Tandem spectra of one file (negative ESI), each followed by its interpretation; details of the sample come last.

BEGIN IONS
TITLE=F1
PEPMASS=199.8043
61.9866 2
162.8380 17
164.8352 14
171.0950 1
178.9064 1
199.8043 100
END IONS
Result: Reads as inorganic or metal-containing ion. A better scan would help confirm this. RT 1795 s. CE 21.5.

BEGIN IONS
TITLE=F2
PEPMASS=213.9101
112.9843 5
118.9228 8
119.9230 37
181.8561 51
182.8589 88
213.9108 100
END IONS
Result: Reads as inorganic or metal-containing ion. RT 1795 s. CE 21.5.

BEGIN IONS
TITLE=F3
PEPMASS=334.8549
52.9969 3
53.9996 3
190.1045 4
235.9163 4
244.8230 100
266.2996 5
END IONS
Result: Reads as inorganic or metal-containing ion. RT 1796 s. CE 21.5.

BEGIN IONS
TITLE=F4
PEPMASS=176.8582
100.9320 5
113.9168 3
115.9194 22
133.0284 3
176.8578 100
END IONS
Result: Reads as inorganic or metal-containing ion. A better scan would help confirm this. RT 1796 s. CE 21.5.

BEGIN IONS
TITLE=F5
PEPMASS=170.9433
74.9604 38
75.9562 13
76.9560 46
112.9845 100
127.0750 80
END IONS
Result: Reads as inorganic or metal-containing ion. The spectrum may be mixed. RT 1796 s. CE 21.5.

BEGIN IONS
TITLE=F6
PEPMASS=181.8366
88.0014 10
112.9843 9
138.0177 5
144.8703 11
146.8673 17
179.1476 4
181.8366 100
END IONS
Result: Reads as inorganic or metal-containing ion. RT 1796 s. CE 21.5.

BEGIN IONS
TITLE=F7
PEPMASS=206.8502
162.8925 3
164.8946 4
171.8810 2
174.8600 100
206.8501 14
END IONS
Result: Reads as inorganic or metal-containing ion. RT 1796 s. CE 21.5.

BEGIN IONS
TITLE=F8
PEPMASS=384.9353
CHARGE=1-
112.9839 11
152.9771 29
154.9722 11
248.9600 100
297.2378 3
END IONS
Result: Reads as inorganic or metal-containing ion. RT 1797 s. CE 21.5.

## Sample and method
Organism: Solanum lycopersicum
MS platform: Thermo Q Exactive Plus Orbitrap
Study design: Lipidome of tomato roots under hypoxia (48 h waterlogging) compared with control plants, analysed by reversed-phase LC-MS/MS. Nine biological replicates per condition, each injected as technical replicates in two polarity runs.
Sample: extract: isopropanol/chloroform/methanol lipid extraction; strain: Moneymaker; method: C30 reversed phase, negative mode; material: roots; treatment: hypoxia (48 h waterlogging)
Project: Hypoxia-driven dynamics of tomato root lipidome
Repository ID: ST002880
